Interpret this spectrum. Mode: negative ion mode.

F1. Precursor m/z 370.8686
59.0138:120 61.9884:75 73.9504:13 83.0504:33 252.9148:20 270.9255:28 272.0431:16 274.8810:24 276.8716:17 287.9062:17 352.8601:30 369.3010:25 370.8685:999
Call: Likely salt cluster ion: C2H4N2O10Cl2Na2K-. Retention time: 211 s. Collision energy 30.

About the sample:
Acquired on: Thermo Q Exactive Orbitrap
Run type: pooled QC
Sample: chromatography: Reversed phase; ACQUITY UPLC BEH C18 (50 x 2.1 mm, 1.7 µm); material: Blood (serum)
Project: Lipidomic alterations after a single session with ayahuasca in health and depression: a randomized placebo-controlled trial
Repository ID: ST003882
